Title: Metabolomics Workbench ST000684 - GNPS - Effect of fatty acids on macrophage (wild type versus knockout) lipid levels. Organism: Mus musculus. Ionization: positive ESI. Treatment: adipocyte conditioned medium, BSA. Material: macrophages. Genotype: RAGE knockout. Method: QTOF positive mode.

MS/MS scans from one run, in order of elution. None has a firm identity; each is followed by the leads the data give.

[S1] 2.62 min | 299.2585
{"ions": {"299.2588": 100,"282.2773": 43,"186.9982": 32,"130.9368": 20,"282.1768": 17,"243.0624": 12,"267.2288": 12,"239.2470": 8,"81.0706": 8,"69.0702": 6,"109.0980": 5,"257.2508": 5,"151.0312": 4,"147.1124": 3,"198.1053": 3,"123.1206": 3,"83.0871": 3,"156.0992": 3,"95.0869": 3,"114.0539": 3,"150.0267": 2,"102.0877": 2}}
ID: Tentative composition C18H35O3+.

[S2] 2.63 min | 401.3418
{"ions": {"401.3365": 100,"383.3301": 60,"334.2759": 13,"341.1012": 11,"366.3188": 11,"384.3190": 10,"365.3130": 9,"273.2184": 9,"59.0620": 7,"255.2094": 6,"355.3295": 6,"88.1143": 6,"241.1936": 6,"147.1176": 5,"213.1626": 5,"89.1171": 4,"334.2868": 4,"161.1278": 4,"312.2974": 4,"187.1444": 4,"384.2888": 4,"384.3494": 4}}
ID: Precursor loses H2O to 383.3301. By mass alone: 147.1176 C11H15+.

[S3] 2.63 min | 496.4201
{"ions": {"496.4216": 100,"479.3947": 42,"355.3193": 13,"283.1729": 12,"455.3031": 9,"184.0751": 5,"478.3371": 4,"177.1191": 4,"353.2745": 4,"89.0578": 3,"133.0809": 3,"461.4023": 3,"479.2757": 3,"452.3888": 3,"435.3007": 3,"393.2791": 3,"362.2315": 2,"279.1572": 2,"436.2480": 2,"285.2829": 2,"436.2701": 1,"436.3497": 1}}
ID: Tentative composition C26H58NO7+.

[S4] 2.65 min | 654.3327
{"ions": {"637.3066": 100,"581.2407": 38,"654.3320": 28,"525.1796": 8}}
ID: [M+NH4]+ of C33H50O8P2; best candidate, uncertain: CC(C)(C)c1ccc(OP2(=O)OCC3(CO2)COP(=O)(Oc2ccc(C(C)(C)C)cc2C(C)(C)C)OC3)c(C(C)(C)C)c1.
Annotated peaks: m/z 654.3320 C33H54NO8P2+ (precursor); m/z 637.3066 C33H51O8P2+ loss of NH3; m/z 581.2407 C29H43O8P2+ loss of C4H11N; m/z 525.1796 C25H35O8P2+ loss of C8H19N
Possible structures for C33H50O8P2 [M+NH4]+ (probability): CC(C)(C)c1ccc(OP2(=O)OCC3(CO2)COP(=O)(Oc2ccc(C(C)(C)C)cc2C(C)(C)C)OC3)c(C(C)(C)C)c1, p=0.63; something else, p=0.37

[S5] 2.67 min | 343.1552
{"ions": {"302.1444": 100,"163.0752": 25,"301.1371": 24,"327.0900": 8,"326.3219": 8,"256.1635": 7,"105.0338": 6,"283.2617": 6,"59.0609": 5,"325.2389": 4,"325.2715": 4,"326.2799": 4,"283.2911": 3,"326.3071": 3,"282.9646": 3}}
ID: Tentative composition C20H23O5+. Much of the strong signal is not assigned to this ion.

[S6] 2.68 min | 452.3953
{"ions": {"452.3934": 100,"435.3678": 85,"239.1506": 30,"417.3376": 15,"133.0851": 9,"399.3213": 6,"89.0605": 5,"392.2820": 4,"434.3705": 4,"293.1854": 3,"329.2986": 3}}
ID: [M+NH4]+ of C24H50O6; a weak lead is CCCCCCCCCCCCCCOCCOCCOCCOCCOCCO or something close to it. Likely class: Organooxygen compounds. This scan alone may not settle the call.
Annotated peaks: m/z 452.3934 C24H54NO6+ (precursor); m/z 435.3678 C24H51O6+ loss of NH3
Possible structures for C24H50O6 [M+NH4]+ (probability): CCCCCCCCCCCCCCOCCOCCOCCOCCOCCO, p=0.58; something else, p=0.42

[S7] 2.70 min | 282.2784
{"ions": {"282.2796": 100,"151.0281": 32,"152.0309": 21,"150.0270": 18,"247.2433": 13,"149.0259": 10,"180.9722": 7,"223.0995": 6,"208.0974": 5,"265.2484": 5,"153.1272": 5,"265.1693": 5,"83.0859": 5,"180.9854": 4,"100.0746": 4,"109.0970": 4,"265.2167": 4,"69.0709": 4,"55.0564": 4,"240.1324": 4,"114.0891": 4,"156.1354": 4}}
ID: Tentative composition C18H36NO+.

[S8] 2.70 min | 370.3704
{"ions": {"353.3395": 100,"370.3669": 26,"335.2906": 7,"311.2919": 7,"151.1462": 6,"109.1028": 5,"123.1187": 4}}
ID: Tentative composition C23H48NO2+. This scan alone may not settle the call.
Annotated peaks: m/z 370.3669 C23H48NO2+ (precursor); m/z 353.3395 C23H45O2+ loss of NH3

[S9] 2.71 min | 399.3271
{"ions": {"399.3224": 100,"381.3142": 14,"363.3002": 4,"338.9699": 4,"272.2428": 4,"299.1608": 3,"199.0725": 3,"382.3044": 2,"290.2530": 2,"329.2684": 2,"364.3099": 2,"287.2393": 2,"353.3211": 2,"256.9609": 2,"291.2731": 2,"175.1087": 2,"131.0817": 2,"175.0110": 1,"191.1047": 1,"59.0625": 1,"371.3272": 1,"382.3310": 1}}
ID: Tentative composition C27H43O2+.

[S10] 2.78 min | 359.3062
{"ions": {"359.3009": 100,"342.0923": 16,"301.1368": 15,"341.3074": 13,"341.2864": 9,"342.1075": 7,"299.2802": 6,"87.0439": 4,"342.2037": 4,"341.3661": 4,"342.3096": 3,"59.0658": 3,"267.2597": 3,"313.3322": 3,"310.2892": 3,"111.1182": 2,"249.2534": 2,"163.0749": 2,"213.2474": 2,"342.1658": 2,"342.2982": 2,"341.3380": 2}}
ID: Precursor loses C6H10O4 to 213.2474. By mass alone: 87.0439 C4H7O2+.

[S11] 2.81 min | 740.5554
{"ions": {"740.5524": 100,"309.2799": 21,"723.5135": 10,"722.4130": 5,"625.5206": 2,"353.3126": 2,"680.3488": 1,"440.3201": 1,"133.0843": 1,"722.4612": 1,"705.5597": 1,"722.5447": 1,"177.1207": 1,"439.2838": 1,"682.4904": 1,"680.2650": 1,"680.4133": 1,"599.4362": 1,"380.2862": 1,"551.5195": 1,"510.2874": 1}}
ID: Likely formula C38H74O12 ([M+NH4]+, ion C38H78NO12+). Likely class: Fatty Acyls. This scan alone may not settle the call.
Annotated peaks: m/z 740.5524 C38H78NO12+ (precursor); m/z 440.3201 C21H46NO8+; m/z 309.2799 C20H37O2+
Possible structures for C38H74O12 [M+NH4]+ (probability): CCCCCCCCC=CCCCCCCCC(=O)OCCOCCOCCOCCOCCOCCOCCOCCOCCOCCO (in silico), p=0.15; something else, p=0.85

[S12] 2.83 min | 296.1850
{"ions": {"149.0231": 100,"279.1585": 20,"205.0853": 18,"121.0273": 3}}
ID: [M+NH4]+ of C16H22O4; probably Dibutyl phthalate, CCCCOC(=O)c1ccccc1C(=O)OCCCC or a near isomer. Likely class: Benzene and substituted derivatives.
Annotated peaks: m/z 279.1585 C16H23O4+ loss of NH3; m/z 149.0231 C8H5O3+ loss of C8H21NO
Possible structures for C16H22O4 [M+NH4]+ (probability): Dibutyl phthalate, CCCCOC(=O)c1ccccc1C(=O)OCCCC, p=0.45; Diisobutyl phthalate, CC(C)COC(=O)c1ccccc1C(=O)OCC(C)C, p=0.03; something else, p=0.52

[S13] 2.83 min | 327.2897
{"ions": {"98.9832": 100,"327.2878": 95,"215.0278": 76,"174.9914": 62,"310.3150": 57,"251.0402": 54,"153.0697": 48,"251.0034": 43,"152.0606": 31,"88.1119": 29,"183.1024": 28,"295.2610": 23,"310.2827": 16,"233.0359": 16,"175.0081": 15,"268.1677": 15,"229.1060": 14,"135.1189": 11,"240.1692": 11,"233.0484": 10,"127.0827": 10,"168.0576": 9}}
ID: By mass alone: 88.1119 C5H14N+.

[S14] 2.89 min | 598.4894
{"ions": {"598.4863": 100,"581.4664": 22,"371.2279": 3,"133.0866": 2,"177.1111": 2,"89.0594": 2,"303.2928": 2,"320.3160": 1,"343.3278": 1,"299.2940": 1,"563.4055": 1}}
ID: The ion is C31H68NO9+. This scan alone may not settle the call.

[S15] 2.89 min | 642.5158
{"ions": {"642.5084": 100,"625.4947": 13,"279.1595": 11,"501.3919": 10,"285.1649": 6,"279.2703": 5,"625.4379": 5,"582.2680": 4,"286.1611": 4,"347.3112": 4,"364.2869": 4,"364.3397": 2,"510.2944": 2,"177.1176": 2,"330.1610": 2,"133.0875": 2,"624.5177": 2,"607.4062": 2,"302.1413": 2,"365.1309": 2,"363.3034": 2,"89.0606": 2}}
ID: By mass alone: 89.0606 C4H9O2+.

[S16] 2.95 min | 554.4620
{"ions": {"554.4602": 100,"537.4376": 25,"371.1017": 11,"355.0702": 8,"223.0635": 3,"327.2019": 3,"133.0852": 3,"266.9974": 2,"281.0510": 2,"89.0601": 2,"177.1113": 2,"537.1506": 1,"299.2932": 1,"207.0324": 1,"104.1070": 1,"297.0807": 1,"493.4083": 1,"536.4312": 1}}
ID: Likely siloxane background ion.

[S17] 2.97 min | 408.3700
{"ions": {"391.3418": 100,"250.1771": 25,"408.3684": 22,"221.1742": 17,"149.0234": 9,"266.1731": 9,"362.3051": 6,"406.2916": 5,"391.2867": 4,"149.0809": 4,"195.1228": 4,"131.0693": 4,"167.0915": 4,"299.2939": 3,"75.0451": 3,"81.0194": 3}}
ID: Tentative composition C22H50NO5+.
Annotated peaks: m/z 408.3684 C22H50NO5+ (precursor); m/z 391.3418 C22H47O5+ loss of NH3; m/z 221.1742 C11H25O4+ loss of C11H25NO; m/z 195.1228 C8H19O5+; m/z 149.0809 C6H13O4+
Possible structures for C22H46O5 [M+NH4]+ (probability): 2-[2-[2-(2-tetradecoxyethoxy)ethoxy]ethoxy]ethanol, CCCCCCCCCCCCCCOCCOCCOCCOCCO, p=0.21; CC(C)CCCC(C)CCCC(C)CCCOCC(O)COCC(O)CO, p=0.14; 3-(3-hexadecoxy-2-hydroxypropoxy)propane-1,2-diol, CCCCCCCCCCCCCCCCOCC(O)COCC(O)CO, p=0.03; something else, p=0.62

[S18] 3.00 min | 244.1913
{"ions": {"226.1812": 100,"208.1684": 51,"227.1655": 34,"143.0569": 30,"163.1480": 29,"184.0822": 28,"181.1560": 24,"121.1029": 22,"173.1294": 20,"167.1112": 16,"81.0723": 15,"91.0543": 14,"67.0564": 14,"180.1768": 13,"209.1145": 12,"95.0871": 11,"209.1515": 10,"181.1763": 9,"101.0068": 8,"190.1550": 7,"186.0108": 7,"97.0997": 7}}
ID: Precursor loses NH3 to 227.1655, H2O to 226.1812. Ranked ion formulas (unconfirmed): C13H26NO3+, score 0.92. The first would be C13H25NO3 as [M+H]+. Under C13H26NO3+: peaks explained: 227.1655 C13H23O3+, 226.1812 C13H24NO2+, 208.1684 C13H22NO+, 163.1480 C12H19+, 91.0543 C7H7+.

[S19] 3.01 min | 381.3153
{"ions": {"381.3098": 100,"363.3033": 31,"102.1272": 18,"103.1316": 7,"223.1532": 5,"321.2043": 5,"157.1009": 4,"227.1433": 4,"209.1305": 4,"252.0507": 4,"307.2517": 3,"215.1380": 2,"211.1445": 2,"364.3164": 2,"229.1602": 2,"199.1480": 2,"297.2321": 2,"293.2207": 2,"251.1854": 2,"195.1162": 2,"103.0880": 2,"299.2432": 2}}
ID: Precursor loses H2O to 363.3033. By mass alone: 157.1009 C12H13+, 102.1272 C6H16N+.

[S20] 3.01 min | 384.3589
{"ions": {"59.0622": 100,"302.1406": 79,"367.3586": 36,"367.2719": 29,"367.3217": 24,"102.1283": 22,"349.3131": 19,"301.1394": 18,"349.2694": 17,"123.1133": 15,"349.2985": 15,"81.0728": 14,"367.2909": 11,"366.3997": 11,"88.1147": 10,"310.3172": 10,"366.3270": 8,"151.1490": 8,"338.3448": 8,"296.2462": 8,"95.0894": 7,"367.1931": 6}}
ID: By mass alone: 151.1490 C11H19+, 102.1283 C6H16N+.

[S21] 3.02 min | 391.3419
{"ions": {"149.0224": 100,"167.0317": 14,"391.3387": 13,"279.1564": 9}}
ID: Tentative composition C22H47O5+. The call may need more than this one scan.

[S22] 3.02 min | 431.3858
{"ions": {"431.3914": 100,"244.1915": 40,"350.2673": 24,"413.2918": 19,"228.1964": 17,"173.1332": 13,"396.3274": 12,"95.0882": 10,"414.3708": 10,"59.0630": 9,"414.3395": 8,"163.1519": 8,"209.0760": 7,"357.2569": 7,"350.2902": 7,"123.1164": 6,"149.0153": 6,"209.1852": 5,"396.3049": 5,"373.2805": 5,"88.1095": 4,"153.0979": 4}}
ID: By mass alone: 173.1332 C13H17+, 123.1164 C9H15+.
